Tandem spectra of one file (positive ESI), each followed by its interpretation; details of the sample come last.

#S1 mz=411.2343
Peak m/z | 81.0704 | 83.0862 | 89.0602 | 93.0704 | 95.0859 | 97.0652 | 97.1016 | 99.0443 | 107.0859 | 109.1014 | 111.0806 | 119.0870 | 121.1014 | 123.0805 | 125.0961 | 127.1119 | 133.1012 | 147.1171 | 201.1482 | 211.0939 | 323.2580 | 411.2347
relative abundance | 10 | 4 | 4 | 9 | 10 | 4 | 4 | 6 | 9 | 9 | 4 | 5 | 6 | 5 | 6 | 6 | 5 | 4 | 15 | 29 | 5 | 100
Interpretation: Fragments with one fitting formula: 147.1171 C11H15+, 133.1012 C10H13+, 127.1119 C8H15O+, 125.0961 C8H13O+, 123.0805 C8H11O+, 121.1014 C9H13+, 111.0806 C7H11O+, 109.1014 C8H13+, 107.0859 C8H11+, 99.0443 C5H7O2+, 97.1016 C7H13+, 97.0652 C6H9O+, 95.0859 C7H11+, 93.0704 C7H9+, 89.0602 C4H9O2+, 83.0862 C6H11+, 81.0704 C6H9+. Candidate ion formulas, none certain: C20H36NaO7+ (score 0.13, explains 96%). tR 5.0 min.

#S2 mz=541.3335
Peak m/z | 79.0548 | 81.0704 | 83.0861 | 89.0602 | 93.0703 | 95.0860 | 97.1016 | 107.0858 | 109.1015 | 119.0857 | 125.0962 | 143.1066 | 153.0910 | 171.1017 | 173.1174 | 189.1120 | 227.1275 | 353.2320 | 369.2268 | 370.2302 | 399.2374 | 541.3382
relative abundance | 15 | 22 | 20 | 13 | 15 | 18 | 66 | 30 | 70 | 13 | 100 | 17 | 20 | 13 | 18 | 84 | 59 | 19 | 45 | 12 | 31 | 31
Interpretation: Candidate ion formulas, none certain: C24H49N2O11+ (score 0.73, explains 90%); C27H50NaO9+ (score 0.20, explains 100%). Under C24H49N2O11+: fragment formulas: 399.2374 C21H35O7+, 227.1275 C12H19O4+, 189.1120 C9H17O4+, 173.1174 C9H17O3+, 171.1017 C9H15O3+, 153.0910 C9H13O2+, 143.1066 C8H15O2+, 125.0962 C8H13O+, 119.0857 C9H11+, 109.1015 C8H13+, 107.0858 C8H11+, 97.1016 C7H13+, 95.0860 C7H11+, 93.0703 C7H9+, 89.0602 C4H9O2+, 83.0861 C6H11+, 81.0704 C6H9+, 79.0548 C6H7+. tR 5.0 min.

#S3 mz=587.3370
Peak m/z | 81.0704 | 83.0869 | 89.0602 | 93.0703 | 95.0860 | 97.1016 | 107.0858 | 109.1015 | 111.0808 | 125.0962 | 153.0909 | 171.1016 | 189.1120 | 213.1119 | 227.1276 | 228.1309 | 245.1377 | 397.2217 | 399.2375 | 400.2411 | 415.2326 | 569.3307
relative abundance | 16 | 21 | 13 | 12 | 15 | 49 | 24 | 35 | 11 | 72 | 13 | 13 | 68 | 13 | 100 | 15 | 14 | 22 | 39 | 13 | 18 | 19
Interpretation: Fragments with one fitting formula: 171.1016 C9H15O3+, 125.0962 C8H13O+, 111.0808 C7H11O+, 109.1015 C8H13+, 107.0858 C8H11+, 97.1016 C7H13+, 95.0860 C7H11+, 93.0703 C7H9+, 89.0602 C4H9O2+, 81.0704 C6H9+. tR 5.0 min.

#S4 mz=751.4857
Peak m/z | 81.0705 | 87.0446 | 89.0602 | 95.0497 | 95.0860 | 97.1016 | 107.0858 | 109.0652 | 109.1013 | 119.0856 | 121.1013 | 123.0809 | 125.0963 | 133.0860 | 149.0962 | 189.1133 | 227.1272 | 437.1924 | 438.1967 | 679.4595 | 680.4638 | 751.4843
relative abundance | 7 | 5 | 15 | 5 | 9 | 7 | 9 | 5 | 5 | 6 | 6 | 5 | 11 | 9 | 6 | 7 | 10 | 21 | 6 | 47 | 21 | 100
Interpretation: Fragments with one fitting formula: 149.0962 C10H13O+, 133.0860 C6H13O3+, 125.0963 C8H13O+, 123.0809 C8H11O+, 121.1013 C9H13+, 119.0856 C9H11+, 109.1013 C8H13+, 109.0652 C7H9O+, 107.0858 C8H11+, 97.1016 C7H13+, 95.0860 C7H11+, 95.0497 C6H7O+, 89.0602 C4H9O2+, 87.0446 C4H7O2+, 81.0705 C6H9+. Commonly read as 133.0860 (polyethylene glycol unit), 89.0602 (polyethylene glycol unit), though other structures fit. tR 5.0 min.

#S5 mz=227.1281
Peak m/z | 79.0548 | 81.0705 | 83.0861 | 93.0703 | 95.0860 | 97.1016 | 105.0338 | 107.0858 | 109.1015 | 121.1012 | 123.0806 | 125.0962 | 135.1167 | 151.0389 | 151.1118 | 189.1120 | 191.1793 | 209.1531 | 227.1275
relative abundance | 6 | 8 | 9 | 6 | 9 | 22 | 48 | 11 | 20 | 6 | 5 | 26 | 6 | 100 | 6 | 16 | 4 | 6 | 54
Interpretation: Composition C12H19O4+; not identified further. Possibly formed in the source. tR 5.0 min.
Fragment ions: m/z 227.1275 precursor; m/z 189.1120 C9H17O4+ (loss of C3H2); m/z 151.1118 C10H15O+ (loss of C2H4O3); m/z 135.1167 C10H15+ (loss of C2H4O4); m/z 125.0962 C8H13O+ (loss of C4H6O3); m/z 123.0806 C8H11O+ (loss of C4H8O3); m/z 121.1012 C9H13+ (loss of C3H6O4); m/z 109.1015 C8H13+ (loss of C4H6O4); m/z 107.0858 C8H11+ (loss of C4H8O4); m/z 105.0338 C7H5O+ (loss of C5H14O3); m/z 97.1016 C7H13+ (loss of C5H6O4); m/z 95.0860 C7H11+ (loss of C5H8O4); m/z 93.0703 C7H9+ (loss of C5H10O4); m/z 83.0861 C6H11+ (loss of C6H8O4); m/z 81.0705 C6H9+ (loss of C6H10O4); m/z 79.0548 C6H7+ (loss of C6H12O4)

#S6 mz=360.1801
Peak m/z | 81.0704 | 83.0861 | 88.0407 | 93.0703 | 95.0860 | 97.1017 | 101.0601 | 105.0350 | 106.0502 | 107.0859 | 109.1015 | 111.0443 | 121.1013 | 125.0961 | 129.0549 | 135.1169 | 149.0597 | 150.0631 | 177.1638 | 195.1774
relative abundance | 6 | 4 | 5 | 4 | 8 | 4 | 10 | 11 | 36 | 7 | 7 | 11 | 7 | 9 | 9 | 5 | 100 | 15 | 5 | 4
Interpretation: Ion formula probably C20H26NO5+. A better scan would help confirm this. tR 5.0 min.
Fragment ions: m/z 177.1638 C13H21+ (loss of C7H5NO5); m/z 149.0597 C9H9O2+; m/z 135.1169 C10H15+; m/z 129.0549 C6H9O3+; m/z 125.0961 C8H13O+; m/z 121.1013 C9H13+; m/z 111.0443 C6H7O2+; m/z 109.1015 C8H13+; m/z 107.0859 C8H11+; m/z 101.0601 C5H9O2+; m/z 97.1017 C7H13+; m/z 95.0860 C7H11+; m/z 93.0703 C7H9+; m/z 83.0861 C6H11+; m/z 81.0704 C6H9+

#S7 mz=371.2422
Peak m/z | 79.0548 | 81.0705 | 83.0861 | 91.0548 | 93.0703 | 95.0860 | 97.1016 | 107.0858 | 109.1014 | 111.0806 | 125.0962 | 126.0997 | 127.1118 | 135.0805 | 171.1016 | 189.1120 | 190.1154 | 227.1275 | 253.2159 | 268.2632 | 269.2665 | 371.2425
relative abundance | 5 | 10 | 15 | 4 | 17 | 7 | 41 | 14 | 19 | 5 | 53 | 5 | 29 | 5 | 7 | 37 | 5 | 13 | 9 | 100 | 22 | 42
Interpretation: Likely formula C20H34O6 ([M+H]+, ion C20H35O6+). tR 5.0 min.
Fragment ions: m/z 371.2425 precursor; m/z 253.2159 C16H29O2+ (loss of C4H6O4); m/z 227.1275 C12H19O4+ (loss of C8H16O2); m/z 189.1120 C9H17O4+ (loss of C11H18O2); m/z 171.1016 C9H15O3+; m/z 135.0805 C9H11O+; m/z 127.1118 C8H15O+; m/z 125.0962 C8H13O+; m/z 111.0806 C7H11O+; m/z 109.1014 C8H13+; m/z 107.0858 C8H11+; m/z 97.1016 C7H13+; m/z 95.0860 C7H11+; m/z 93.0703 C7H9+; m/z 91.0548 C7H7+; m/z 83.0861 C6H11+; m/z 81.0705 C6H9+; m/z 79.0548 C6H7+

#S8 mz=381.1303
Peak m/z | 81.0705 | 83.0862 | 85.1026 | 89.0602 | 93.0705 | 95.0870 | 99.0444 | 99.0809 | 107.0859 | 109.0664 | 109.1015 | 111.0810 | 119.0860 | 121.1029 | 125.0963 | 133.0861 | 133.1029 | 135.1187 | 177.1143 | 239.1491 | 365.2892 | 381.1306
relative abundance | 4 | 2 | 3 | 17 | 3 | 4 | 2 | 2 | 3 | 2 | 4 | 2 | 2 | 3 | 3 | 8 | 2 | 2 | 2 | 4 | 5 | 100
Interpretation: Ion formula probably C20H22NaO6+. A better scan would help confirm this. tR 5.1 min.
Fragment ions: m/z 381.1306 precursor; m/z 133.0861 C6H13O3+; m/z 125.0963 C8H13O+; m/z 119.0860 C9H11+; m/z 111.0810 C7H11O+; m/z 109.1015 C8H13+; m/z 107.0859 C8H11+; m/z 99.0809 C6H11O+; m/z 99.0444 C5H7O2+; m/z 93.0705 C7H9+; m/z 89.0602 C4H9O2+; m/z 83.0862 C6H11+; m/z 81.0705 C6H9+
Possible structures for C20H22O6 [M+Na]+ (probability): pinoresinol, COc1cc(C2OCC3C(c4ccc(O)c(OC)c4)OCC23)ccc1O, p=0.20; other, p=0.80

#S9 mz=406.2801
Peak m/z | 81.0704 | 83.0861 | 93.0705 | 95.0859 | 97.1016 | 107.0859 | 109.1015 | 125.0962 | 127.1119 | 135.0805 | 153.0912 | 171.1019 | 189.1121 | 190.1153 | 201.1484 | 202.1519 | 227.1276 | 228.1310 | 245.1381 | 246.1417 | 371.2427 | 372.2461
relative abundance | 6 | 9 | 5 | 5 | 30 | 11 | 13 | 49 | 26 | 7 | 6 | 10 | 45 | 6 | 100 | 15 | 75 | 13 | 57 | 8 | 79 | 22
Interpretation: Ion formula probably C20H40NO7+. tR 5.1 min.
Fragment ions: m/z 371.2427 C20H35O6+ (loss of H2O + NH3); m/z 245.1381 C12H21O5+ (loss of C8H19NO2); m/z 201.1484 C11H21O3+; m/z 189.1121 C9H17O4+; m/z 171.1019 C9H15O3+; m/z 153.0912 C9H13O2+; m/z 135.0805 C9H11O+; m/z 127.1119 C8H15O+; m/z 125.0962 C8H13O+; m/z 109.1015 C8H13+; m/z 107.0859 C8H11+; m/z 97.1016 C7H13+; m/z 95.0859 C7H11+; m/z 93.0705 C7H9+; m/z 83.0861 C6H11+; m/z 81.0704 C6H9+

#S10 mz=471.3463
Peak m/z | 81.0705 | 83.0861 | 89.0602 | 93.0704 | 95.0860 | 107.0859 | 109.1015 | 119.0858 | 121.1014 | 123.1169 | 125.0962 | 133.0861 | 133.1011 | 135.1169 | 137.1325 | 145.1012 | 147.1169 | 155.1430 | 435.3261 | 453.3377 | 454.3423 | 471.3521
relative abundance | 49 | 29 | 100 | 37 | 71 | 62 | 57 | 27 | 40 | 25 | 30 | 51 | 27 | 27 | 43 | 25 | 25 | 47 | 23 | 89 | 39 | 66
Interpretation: Losses from the precursor: H2O to 453.3377, 2 H2O to 435.3261. Fragments with one fitting formula: 155.1430 C10H19O+, 147.1169 C11H15+, 145.1012 C11H13+, 137.1325 C10H17+, 135.1169 C10H15+, 133.1011 C10H13+, 133.0861 C6H13O3+, 125.0962 C8H13O+, 123.1169 C9H15+, 121.1014 C9H13+, 119.0858 C9H11+, 109.1015 C8H13+, 107.0859 C8H11+, 95.0860 C7H11+, 93.0704 C7H9+, 89.0602 C4H9O2+, 83.0861 C6H11+, 81.0705 C6H9+. Commonly read as 133.0861 (polyethylene glycol unit), 89.0602 (polyethylene glycol unit), though other structures fit. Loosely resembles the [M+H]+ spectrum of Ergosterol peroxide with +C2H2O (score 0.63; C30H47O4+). tR 5.1 min.

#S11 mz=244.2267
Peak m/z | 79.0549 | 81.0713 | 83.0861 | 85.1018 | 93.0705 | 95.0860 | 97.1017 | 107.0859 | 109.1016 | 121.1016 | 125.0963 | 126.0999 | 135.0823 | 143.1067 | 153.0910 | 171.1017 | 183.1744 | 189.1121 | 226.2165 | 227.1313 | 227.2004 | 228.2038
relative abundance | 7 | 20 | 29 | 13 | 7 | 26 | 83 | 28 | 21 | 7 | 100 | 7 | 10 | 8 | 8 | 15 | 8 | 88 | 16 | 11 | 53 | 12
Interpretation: Losses from the precursor: NH3 to 227.2004, H2O to 226.2165. Fragments with one fitting formula: 143.1067 C8H15O2+, 97.1017 C7H13+, 85.1018 C6H13+, 83.0861 C6H11+. tR 5.1 min.

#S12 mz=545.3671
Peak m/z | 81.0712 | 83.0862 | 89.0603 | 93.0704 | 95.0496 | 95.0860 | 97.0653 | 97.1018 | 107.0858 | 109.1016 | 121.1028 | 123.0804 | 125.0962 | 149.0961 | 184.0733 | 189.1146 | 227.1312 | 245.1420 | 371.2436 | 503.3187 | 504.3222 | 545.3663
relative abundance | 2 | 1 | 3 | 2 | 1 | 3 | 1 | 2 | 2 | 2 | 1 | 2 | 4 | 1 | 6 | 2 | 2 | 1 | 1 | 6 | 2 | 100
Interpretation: Fragments with one fitting formula: 149.0961 C10H13O+, 125.0962 C8H13O+, 123.0804 C8H11O+, 109.1016 C8H13+, 107.0858 C8H11+, 97.1018 C7H13+, 97.0653 C6H9O+, 95.0860 C7H11+, 95.0496 C6H7O+, 93.0704 C7H9+, 89.0603 C4H9O2+, 83.0862 C6H11+. Commonly read as 89.0603 (polyethylene glycol unit), though other structures fit. tR 5.1 min.

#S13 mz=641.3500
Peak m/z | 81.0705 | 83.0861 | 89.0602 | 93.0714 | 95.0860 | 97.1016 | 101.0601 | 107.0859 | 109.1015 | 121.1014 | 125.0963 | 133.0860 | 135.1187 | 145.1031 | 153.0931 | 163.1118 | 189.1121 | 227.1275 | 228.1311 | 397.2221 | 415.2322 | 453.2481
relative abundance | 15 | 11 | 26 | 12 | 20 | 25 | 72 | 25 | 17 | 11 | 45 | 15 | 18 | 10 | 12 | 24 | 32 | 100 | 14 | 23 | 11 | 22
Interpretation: Fragments with one fitting formula: 163.1118 C11H15O+, 133.0860 C6H13O3+, 125.0963 C8H13O+, 121.1014 C9H13+, 109.1015 C8H13+, 107.0859 C8H11+, 101.0601 C5H9O2+, 97.1016 C7H13+, 95.0860 C7H11+, 89.0602 C4H9O2+, 83.0861 C6H11+, 81.0705 C6H9+. Commonly read as 89.0602 (polyethylene glycol unit), though other structures fit. tR 5.1 min.

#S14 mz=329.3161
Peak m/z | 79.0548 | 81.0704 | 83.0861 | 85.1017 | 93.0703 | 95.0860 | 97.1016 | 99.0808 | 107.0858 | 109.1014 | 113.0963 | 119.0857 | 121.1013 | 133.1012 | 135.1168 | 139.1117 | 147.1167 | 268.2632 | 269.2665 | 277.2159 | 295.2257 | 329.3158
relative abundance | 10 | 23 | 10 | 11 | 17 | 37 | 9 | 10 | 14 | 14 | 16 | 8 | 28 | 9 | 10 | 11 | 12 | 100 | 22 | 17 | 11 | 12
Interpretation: Likely formula C19H40N2O2 ([M+H]+, ion C19H41N2O2+). tR 5.1 min.
Fragment ions: m/z 329.3158 precursor; m/z 268.2632 C17H34NO+ (loss of C2H7NO); m/z 147.1167 C11H15+ (loss of C8H26N2O2); m/z 139.1117 C9H15O+ (loss of C10H26N2O); m/z 135.1168 C10H15+ (loss of C9H26N2O2); m/z 133.1012 C10H13+ (loss of C9H28N2O2); m/z 121.1013 C9H13+; m/z 119.0857 C9H11+; m/z 113.0963 C7H13O+; m/z 109.1014 C8H13+; m/z 107.0858 C8H11+; m/z 99.0808 C6H11O+; m/z 97.1016 C7H13+; m/z 95.0860 C7H11+; m/z 93.0703 C7H9+; m/z 85.1017 C6H13+; m/z 83.0861 C6H11+; m/z 81.0704 C6H9+; m/z 79.0548 C6H7+
Possible structures for C19H40N2O2 [M+H]+ (probability): N,N-dimethyl-3-(tetradecanoylamino)propan-1-amine oxide, CCCCCCCCCCCCCC(=O)NCCC[N+](C)(C)[O-], p=0.16; other, p=0.84

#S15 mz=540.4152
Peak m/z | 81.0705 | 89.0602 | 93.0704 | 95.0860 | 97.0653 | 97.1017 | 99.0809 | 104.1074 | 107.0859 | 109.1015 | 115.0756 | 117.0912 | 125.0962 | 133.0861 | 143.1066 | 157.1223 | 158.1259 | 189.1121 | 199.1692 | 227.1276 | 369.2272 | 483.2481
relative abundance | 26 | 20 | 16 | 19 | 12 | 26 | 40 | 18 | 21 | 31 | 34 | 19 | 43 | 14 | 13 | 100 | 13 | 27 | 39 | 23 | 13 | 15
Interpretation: Fragments with one fitting formula: 157.1223 C9H17O2+, 143.1066 C8H15O2+, 133.0861 C6H13O3+, 125.0962 C8H13O+, 117.0912 C6H13O2+, 115.0756 C6H11O2+, 109.1015 C8H13+, 107.0859 C8H11+, 104.1074 C5H14NO+, 99.0809 C6H11O+, 97.1017 C7H13+, 97.0653 C6H9O+, 95.0860 C7H11+, 93.0704 C7H9+, 89.0602 C4H9O2+, 81.0705 C6H9+. Commonly read as 104.1074 (choline), 89.0602 (polyethylene glycol unit), though other structures fit. tR 5.1 min.

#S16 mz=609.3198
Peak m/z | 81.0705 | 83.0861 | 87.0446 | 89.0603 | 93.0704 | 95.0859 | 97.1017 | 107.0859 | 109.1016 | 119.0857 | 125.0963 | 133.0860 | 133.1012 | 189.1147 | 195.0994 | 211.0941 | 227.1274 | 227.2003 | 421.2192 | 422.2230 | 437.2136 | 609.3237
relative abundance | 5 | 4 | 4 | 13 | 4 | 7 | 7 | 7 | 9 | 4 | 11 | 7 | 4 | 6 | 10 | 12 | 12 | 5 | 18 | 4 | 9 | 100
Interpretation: Fragments with one fitting formula: 133.1012 C10H13+, 133.0860 C6H13O3+, 125.0963 C8H13O+, 119.0857 C9H11+, 109.1016 C8H13+, 107.0859 C8H11+, 97.1017 C7H13+, 95.0859 C7H11+, 93.0704 C7H9+, 89.0603 C4H9O2+, 87.0446 C4H7O2+, 83.0861 C6H11+, 81.0705 C6H9+. Commonly read as 133.0860 (polyethylene glycol unit), 89.0603 (polyethylene glycol unit), though other structures fit. tR 5.1 min.

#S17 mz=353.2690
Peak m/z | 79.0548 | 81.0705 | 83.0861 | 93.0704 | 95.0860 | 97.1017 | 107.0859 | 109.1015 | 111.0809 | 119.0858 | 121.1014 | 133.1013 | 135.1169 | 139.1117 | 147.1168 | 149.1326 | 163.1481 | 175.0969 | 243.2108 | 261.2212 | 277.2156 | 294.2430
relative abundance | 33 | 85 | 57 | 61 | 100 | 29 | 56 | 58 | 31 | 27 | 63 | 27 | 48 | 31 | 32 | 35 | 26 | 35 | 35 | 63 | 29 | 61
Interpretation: A weak lead: MG 18:3, C21H36O4, [M+H]+. tR 5.1 min.
Fragment ions: m/z 261.2212 C18H29O+ (loss of C3H8O3); m/z 243.2108 C18H27+ (loss of C3H10O4); m/z 175.0969 C8H15O4+ (loss of C13H22); m/z 163.1481 C12H19+ (loss of C9H18O4); m/z 149.1326 C11H17+; m/z 147.1168 C11H15+; m/z 139.1117 C9H15O+; m/z 135.1169 C10H15+; m/z 133.1013 C10H13+; m/z 121.1014 C9H13+; m/z 119.0858 C9H11+; m/z 111.0809 C7H11O+; m/z 109.1015 C8H13+; m/z 107.0859 C8H11+; m/z 97.1017 C7H13+; m/z 95.0860 C7H11+; m/z 93.0704 C7H9+; m/z 83.0861 C6H11+; m/z 81.0705 C6H9+; m/z 79.0548 C6H7+

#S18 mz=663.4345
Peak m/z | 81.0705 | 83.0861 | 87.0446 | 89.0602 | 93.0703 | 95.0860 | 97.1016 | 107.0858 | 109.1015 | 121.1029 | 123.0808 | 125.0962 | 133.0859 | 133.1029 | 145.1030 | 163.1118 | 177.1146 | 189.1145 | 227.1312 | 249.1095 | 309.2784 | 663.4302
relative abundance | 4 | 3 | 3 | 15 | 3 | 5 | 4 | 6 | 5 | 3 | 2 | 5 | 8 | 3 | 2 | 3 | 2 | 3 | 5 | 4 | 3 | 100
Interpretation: Fragments with one fitting formula: 163.1118 C11H15O+, 133.0859 C6H13O3+, 125.0962 C8H13O+, 123.0808 C8H11O+, 109.1015 C8H13+, 107.0858 C8H11+, 97.1016 C7H13+, 95.0860 C7H11+, 93.0703 C7H9+, 89.0602 C4H9O2+, 87.0446 C4H7O2+, 83.0861 C6H11+, 81.0705 C6H9+. Commonly read as 133.0859 (polyethylene glycol unit), 89.0602 (polyethylene glycol unit), though other structures fit. tR 5.1 min.

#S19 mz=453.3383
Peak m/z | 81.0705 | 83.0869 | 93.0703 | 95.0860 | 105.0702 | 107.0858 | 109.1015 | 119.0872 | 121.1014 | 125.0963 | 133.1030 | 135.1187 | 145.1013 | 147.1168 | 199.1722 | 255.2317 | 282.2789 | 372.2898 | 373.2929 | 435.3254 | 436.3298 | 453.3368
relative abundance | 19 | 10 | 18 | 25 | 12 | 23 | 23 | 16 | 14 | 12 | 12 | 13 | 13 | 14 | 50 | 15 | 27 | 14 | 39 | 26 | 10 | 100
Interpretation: Composition C30H45O3+; not identified further. tR 5.1 min.
Fragment ions: m/z 453.3368 precursor; m/z 435.3254 C30H43O2+ (loss of H2O); m/z 255.2317 C16H31O2+ (loss of C14H14O); m/z 147.1168 C11H15+; m/z 145.1013 C11H13+; m/z 125.0963 C8H13O+; m/z 121.1014 C9H13+; m/z 109.1015 C8H13+; m/z 107.0858 C8H11+; m/z 105.0702 C8H9+; m/z 95.0860 C7H11+; m/z 93.0703 C7H9+; m/z 81.0705 C6H9+

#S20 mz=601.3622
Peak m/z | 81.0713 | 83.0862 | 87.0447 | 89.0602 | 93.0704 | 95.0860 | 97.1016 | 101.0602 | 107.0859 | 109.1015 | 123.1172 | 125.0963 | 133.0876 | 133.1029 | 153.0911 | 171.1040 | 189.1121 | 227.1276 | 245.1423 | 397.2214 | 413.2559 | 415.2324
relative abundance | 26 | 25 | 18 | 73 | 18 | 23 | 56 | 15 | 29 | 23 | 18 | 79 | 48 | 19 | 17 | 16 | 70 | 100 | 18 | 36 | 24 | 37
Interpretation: Fragments with one fitting formula: 125.0963 C8H13O+, 123.1172 C9H15+, 109.1015 C8H13+, 107.0859 C8H11+, 101.0602 C5H9O2+, 97.1016 C7H13+, 95.0860 C7H11+, 93.0704 C7H9+, 89.0602 C4H9O2+, 87.0447 C4H7O2+, 83.0862 C6H11+. Commonly read as 89.0602 (polyethylene glycol unit), though other structures fit. tR 5.1 min.

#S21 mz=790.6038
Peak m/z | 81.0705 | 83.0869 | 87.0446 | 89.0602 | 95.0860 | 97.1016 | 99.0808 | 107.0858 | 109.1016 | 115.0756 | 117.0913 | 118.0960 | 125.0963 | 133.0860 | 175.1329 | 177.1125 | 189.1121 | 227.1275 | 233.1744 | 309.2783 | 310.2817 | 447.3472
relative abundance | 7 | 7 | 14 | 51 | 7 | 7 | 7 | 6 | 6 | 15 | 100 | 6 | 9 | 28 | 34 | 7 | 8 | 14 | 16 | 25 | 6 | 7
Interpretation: Fragments with one fitting formula: 133.0860 C6H13O3+, 125.0963 C8H13O+, 117.0913 C6H13O2+, 115.0756 C6H11O2+, 109.1016 C8H13+, 107.0858 C8H11+, 99.0808 C6H11O+, 97.1016 C7H13+, 95.0860 C7H11+, 89.0602 C4H9O2+, 87.0446 C4H7O2+, 81.0705 C6H9+. Commonly read as 133.0860 (polyethylene glycol unit), 89.0602 (polyethylene glycol unit), though other structures fit. tR 5.1 min.

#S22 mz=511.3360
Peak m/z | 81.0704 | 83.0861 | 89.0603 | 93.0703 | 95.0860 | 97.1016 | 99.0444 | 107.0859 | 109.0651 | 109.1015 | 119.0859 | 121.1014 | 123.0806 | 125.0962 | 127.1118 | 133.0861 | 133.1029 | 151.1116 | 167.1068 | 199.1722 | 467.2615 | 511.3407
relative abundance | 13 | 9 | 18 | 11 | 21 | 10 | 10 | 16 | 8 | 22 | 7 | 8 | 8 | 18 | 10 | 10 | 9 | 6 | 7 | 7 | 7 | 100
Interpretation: Fragments with one fitting formula: 133.0861 C6H13O3+, 127.1118 C8H15O+, 125.0962 C8H13O+, 123.0806 C8H11O+, 121.1014 C9H13+, 119.0859 C9H11+, 109.1015 C8H13+, 109.0651 C7H9O+, 107.0859 C8H11+, 99.0444 C5H7O2+, 97.1016 C7H13+, 95.0860 C7H11+, 93.0703 C7H9+, 89.0603 C4H9O2+, 83.0861 C6H11+, 81.0704 C6H9+. Commonly read as 133.0861 (polyethylene glycol unit), 89.0603 (polyethylene glycol unit), though other structures fit. tR 5.1 min.

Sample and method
Listed for the study as a whole: Homo sapiens, environmental samples
MS platform: Orbitrap (Q-Exactive)
Preparation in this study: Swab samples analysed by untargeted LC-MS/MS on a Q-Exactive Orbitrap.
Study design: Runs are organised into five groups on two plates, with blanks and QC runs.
Material: swab
